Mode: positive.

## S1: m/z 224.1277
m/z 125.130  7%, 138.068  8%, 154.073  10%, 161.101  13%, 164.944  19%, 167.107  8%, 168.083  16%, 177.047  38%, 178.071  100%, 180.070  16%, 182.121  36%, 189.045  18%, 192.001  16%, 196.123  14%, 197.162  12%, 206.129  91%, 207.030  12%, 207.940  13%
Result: Tentative composition C12H18NO3+. This scan alone may not settle the call. Much of the strong signal is not assigned to this ion. Eluted at 2.2 min.

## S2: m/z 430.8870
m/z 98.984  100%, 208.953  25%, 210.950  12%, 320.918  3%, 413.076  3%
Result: Reads as inorganic or metal-containing ion. Eluted at 2.2 min.

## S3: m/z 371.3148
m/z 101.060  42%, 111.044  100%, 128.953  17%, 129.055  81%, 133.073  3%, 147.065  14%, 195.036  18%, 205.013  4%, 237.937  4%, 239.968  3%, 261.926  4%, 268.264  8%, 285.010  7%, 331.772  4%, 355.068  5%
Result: Tentatively Di(2-ethylhexyl) adipate, CCCCC(CC)COC(=O)CCCCC(=O)OCC(CC)CCCC or a related isomer (C22H42O4, [M+H]+). Likely class: Fatty Acyls. Eluted at 2.3 min.
Annotated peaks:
  m/z 101.060 C5H9O2+
  m/z 111.044 C6H7O2+
  m/z 129.055 C6H9O3+
  m/z 147.065 C6H11O4+
Ranked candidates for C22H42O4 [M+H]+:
  Di(2-ethylhexyl) adipate, CCCCC(CC)COC(=O)CCCCC(=O)OCC(CC)CCCC, p=0.36
  Dioctyl adipate, CCCCCCCCOC(=O)CCCCC(=O)OCCCCCCCC, p=0.05
  not listed, p=0.59

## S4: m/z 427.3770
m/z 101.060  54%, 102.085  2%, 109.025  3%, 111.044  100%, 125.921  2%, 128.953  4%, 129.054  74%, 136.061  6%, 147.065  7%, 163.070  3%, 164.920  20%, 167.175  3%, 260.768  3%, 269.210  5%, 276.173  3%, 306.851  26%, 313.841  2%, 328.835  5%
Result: Ion C26H51O4+, likely [M+H]+ of C26H50O4; structure open. Likely class: Fatty Acyls. Eluted at 2.4 min.
Annotated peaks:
  m/z 101.060 C5H9O2+
  m/z 111.044 C6H7O2+
  m/z 129.054 C6H9O3+
  m/z 147.065 C6H11O4+
  m/z 269.210 C16H29O3+
Ranked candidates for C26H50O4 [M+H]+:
  bis(8-methylnonyl) hexanedioate, CC(C)CCCCCCCOC(=O)CCCCC(=O)OCCCCCCCC(C)C, p=0.21
  didecyl hexanedioate, CCCCCCCCCCOC(=O)CCCCC(=O)OCCCCCCCCCC, p=0.08
  bis(5-methyl-2-propan-2-ylhexyl) hexanedioate, CC(C)CCC(COC(=O)CCCCC(=O)OCC(CCC(C)C)C(C)C)C(C)C, p=0.03
  not listed, p=0.68

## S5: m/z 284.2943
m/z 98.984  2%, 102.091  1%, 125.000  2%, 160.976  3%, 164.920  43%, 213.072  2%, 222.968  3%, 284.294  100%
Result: Tentative composition C18H38NO+. Eluted at 2.4 min.

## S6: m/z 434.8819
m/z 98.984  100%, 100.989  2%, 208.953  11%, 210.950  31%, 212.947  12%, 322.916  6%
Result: Reads as inorganic or metal-containing ion. Eluted at 2.6 min.

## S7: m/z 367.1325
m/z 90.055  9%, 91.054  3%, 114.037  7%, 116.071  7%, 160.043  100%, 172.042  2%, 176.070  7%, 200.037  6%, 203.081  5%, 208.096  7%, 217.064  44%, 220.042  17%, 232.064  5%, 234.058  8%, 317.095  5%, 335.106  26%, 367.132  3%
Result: Likely COC(=O)C(NC(=O)Cc1ccccc1)C1NC(C(=O)O)C(C)(C)S1 (C17H22N2O5S, [M+H]+). Likely class: Carboxylic acids and derivatives. Eluted at 2.6 min.
Annotated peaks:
  m/z 90.055 C3H8NO2+
  m/z 114.037 C5H8NS+
  m/z 116.071 C5H10NO2+
  m/z 160.043 C6H10NO2S+ (*C1NC(C(=O)O)C(C)(C)S1)
  m/z 176.070 C10H10NO2+
  m/z 200.037 C8H10NO3S+
  m/z 203.081 C11H11N2O2+
  m/z 208.096 C11H14NO3+ (*C(NC(=O)Cc1ccccc1)C(=O)OC)
  m/z 220.042 C11H10NO2S+
  m/z 232.064 C9H14NO4S+ (*C(C(=O)OC)C1NC(C(=O)O)C(C)(C)S1)
  m/z 234.058 C12H12NO2S+
  m/z 317.095 C16H17N2O3S+ loss of CH6O2
  m/z 335.106 C16H19N2O4S+ loss of CH4O
  m/z 367.132 C17H23N2O5S+ precursor
Ranked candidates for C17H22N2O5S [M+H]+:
  COC(=O)C(NC(=O)Cc1ccccc1)C1NC(C(=O)O)C(C)(C)S1, p=0.72
  not listed, p=0.28

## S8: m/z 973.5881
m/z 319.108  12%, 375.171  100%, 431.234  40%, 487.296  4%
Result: Tentative composition C58H87O8P2+. Eluted at 2.7 min.
Ranked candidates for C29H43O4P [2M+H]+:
  CC(C)(C)c1cc2c(c(C(C)(C)C)c1)OP(=O)(O)Oc1c(cc(C(C)(C)C)cc1C(C)(C)C)C2, p=0.30
  not listed, p=0.70

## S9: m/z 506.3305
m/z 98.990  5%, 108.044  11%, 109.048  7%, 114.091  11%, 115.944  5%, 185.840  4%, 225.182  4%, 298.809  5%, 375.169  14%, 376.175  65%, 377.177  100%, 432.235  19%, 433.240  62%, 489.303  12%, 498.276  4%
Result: Losses from the precursor: NH3 to 489.303. Small ions: 108.044 C6H6NO+. Formula: undetermined. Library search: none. Eluted at 2.8 min.

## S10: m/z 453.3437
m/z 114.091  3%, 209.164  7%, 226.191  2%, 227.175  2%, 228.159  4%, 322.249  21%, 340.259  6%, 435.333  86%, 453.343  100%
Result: Tentatively O=C1CCCCCNC(=O)CCCCCNC(=O)CCCCCNC(=O)CCCCCN1 or a related isomer (C24H44N4O4, [M+H]+). Likely class: Lactams. Eluted at 2.9 min.
Annotated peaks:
  m/z 209.164 C12H21N2O+
  m/z 228.159 C12H22NO3+
  m/z 322.249 C18H32N3O2+
  m/z 340.259 C18H34N3O3+
  m/z 435.333 C24H43N4O3+ loss of H2O
  m/z 453.343 C24H45N4O4+ precursor
Ranked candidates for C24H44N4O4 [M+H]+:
  O=C1CCCCCNC(=O)CCCCCNC(=O)CCCCCNC(=O)CCCCCN1, p=0.38
  not listed, p=0.62

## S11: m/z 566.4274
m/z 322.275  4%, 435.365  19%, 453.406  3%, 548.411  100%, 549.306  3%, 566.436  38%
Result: Tentative composition C30H56N5O5+. This scan alone may not settle the call. Eluted at 2.9 min.

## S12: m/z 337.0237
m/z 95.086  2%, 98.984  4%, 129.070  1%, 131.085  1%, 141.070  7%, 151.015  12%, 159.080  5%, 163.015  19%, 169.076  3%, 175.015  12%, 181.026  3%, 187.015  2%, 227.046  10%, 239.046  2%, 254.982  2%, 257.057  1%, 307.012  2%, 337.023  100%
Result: Likely calcium adduct ion: CaC13H13O8+. Eluted at 2.9 min.

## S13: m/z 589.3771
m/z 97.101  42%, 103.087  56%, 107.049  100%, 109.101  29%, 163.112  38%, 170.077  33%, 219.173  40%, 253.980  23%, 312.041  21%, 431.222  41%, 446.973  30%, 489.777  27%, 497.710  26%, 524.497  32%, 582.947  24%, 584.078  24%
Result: Small ions: 163.112 C11H15O+, 109.101 C8H13+, 107.049 C7H7O+, 103.087 C4H11N2O+, 97.101 C7H13+. Formula: undetermined. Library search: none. Eluted at 3.0 min.

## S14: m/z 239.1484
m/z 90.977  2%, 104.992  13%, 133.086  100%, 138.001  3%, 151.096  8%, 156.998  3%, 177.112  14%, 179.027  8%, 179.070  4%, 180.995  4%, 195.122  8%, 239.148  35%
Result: Likely pentaethylene glycol, OCCOCCOCCOCCOCCO (C10H22O6, [M+H]+). Likely class: Organooxygen compounds. Eluted at 3.2 min.
Annotated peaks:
  m/z 133.086 C6H13O3+ (*CCOCCOCCO)
  m/z 151.096 C6H15O4+ (*OCCOCCOCCO)
  m/z 177.112 C8H17O4+ (*CCOCCOCCOCCO)
  m/z 195.122 C8H19O5+ loss of C2H4O
  m/z 239.148 C10H23O6+ precursor
Ranked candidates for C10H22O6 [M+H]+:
  pentaethylene glycol, OCCOCCOCCOCCOCCO, p=0.82
  not listed, p=0.18

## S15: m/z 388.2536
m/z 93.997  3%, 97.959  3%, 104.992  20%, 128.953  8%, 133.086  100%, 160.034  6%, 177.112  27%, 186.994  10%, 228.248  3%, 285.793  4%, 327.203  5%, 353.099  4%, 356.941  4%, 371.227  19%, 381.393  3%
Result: Likely Octaethylene glycol, OCCOCCOCCOCCOCCOCCOCCOCCO (C16H34O9, [M+NH4]+). Likely class: Organooxygen compounds. Eluted at 3.2 min.
Annotated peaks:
  m/z 133.086 C6H13O3+ (*CCOCCOCCO)
  m/z 177.112 C8H17O4+ (*CCOCCOCCOCCO)
  m/z 327.203 C14H31O8+ (*OCCOCCOCCOCCOCCOCCOCCO)
  m/z 371.227 C16H35O9+ loss of NH3
Ranked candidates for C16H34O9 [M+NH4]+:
  Octaethylene glycol, OCCOCCOCCOCCOCCOCCOCCOCCO, p=0.78
  not listed, p=0.22

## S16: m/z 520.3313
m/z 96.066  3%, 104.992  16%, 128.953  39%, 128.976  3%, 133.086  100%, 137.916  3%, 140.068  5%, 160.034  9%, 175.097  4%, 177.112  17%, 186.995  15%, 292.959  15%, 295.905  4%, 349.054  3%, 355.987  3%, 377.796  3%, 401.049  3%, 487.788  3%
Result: Likely undecaethylene glycol, OCCOCCOCCOCCOCCOCCOCCOCCOCCOCCOCCO (C22H46O12, [M+NH4]+). Eluted at 3.2 min.
Annotated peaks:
  m/z 133.086 C6H13O3+ (*CCOCCOCCO)
  m/z 177.112 C8H17O4+ (*CCOCCOCCOCCO)
Ranked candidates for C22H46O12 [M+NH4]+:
  undecaethylene glycol, OCCOCCOCCOCCOCCOCCOCCOCCOCCOCCOCCO, p=0.71
  not listed, p=0.29

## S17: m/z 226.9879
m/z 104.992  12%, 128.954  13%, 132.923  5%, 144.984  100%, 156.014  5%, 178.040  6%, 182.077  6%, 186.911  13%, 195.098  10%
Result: Likely salt cluster ion: C4H7O5Na4+. Eluted at 3.3 min.

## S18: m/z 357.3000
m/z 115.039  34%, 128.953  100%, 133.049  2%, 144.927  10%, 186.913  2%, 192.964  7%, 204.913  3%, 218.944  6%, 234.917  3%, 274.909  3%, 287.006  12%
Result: Ion C21H41O4+, likely [M+H]+ of C21H40O4; structure open. Much of the strong signal is not assigned to this ion. Eluted at 3.4 min.

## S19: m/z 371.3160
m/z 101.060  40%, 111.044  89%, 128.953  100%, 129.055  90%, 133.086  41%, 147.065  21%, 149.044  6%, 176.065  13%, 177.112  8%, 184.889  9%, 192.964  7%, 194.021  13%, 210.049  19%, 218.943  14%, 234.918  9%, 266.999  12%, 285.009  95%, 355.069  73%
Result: Ion formula C22H43O4+; adduct and structure open. Much of the strong signal is not assigned to this ion. Eluted at 3.5 min.

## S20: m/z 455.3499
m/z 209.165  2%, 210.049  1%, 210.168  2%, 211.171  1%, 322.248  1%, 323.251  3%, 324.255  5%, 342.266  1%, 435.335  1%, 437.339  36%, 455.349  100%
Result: Losses from the precursor: H2O to 437.339. Formula candidates: C25H47N2O5+ (66% of fragment height). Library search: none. Eluted at 3.6 min.

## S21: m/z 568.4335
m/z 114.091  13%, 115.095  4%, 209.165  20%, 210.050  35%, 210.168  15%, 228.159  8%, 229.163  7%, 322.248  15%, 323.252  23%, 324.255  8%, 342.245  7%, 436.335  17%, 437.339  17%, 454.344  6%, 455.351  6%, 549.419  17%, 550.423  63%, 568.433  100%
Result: Losses from the precursor: H2O to 550.423. Small ions: 114.091 C6H12NO+. Formula: undetermined. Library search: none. Eluted at 3.7 min.

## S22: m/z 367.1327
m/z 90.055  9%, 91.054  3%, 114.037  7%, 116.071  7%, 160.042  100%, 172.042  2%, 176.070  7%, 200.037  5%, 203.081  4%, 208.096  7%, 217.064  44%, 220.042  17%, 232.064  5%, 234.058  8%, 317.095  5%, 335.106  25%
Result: Likely COC(=O)C(NC(=O)Cc1ccccc1)C1NC(C(=O)O)C(C)(C)S1 (C17H22N2O5S, [M+H]+). Likely class: Carboxylic acids and derivatives. Eluted at 3.7 min.
Annotated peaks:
  m/z 90.055 C3H8NO2+
  m/z 114.037 C5H8NS+
  m/z 116.071 C5H10NO2+
  m/z 160.042 C6H10NO2S+ (*C1NC(C(=O)O)C(C)(C)S1)
  m/z 176.070 C10H10NO2+
  m/z 200.037 C8H10NO3S+
  m/z 203.081 C11H11N2O2+
  m/z 208.096 C11H14NO3+ (*C(NC(=O)Cc1ccccc1)C(=O)OC)
  m/z 220.042 C11H10NO2S+
  m/z 232.064 C9H14NO4S+ (*C(C(=O)OC)C1NC(C(=O)O)C(C)(C)S1)
  m/z 234.058 C12H12NO2S+
  m/z 317.095 C16H17N2O3S+ loss of CH6O2
  m/z 335.106 C16H19N2O4S+ loss of CH4O
Ranked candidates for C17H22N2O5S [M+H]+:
  COC(=O)C(NC(=O)Cc1ccccc1)C1NC(C(=O)O)C(C)(C)S1, p=0.72
  not listed, p=0.28

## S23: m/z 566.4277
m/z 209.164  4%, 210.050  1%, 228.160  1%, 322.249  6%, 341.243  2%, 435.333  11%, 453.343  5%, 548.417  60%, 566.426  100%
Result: Tentatively O=C1CCCCCNC(=O)CCCCCNC(=O)CCCCCNC(=O)CCCCCNC(=O)CCCCCN1 (C30H55N5O5, [M+H]+). Likely class: Lactams. Eluted at 3.9 min.
Annotated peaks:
  m/z 209.164 C12H21N2O+
  m/z 322.249 C18H32N3O2+
  m/z 435.333 C24H43N4O3+
  m/z 453.343 C24H45N4O4+
  m/z 548.417 C30H54N5O4+ loss of H2O
  m/z 566.426 C30H56N5O5+ precursor
Ranked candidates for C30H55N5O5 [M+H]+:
  O=C1CCCCCNC(=O)CCCCCNC(=O)CCCCCNC(=O)CCCCCNC(=O)CCCCCN1, p=0.53
  not listed, p=0.47

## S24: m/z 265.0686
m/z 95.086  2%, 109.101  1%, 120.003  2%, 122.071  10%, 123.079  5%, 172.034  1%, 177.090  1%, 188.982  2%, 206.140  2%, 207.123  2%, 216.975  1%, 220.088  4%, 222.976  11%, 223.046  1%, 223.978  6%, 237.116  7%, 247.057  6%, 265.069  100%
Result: Losses from the precursor: H2O to 247.057. Small ions: 122.071 C6H8N3+, 109.101 C8H13+, 95.086 C7H11+. Formula: undetermined. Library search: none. Eluted at 4.0 min.

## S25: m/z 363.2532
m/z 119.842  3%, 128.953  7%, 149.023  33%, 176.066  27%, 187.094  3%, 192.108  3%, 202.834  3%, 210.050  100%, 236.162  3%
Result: Tentative composition C22H35O4+. Much of the strong signal is not assigned to this ion. Eluted at 4.0 min.

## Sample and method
Species: Homo sapiens
Mass spectrometer: LTQ Orbitrap Velos
Treatment: pandemic H1N1 influenza virus (Cal04)
Material: cultured lung cells, lipid extract
Extract: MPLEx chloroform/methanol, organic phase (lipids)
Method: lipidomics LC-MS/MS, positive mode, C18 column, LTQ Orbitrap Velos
Strain: Calu-3
Time: 36 h
Title: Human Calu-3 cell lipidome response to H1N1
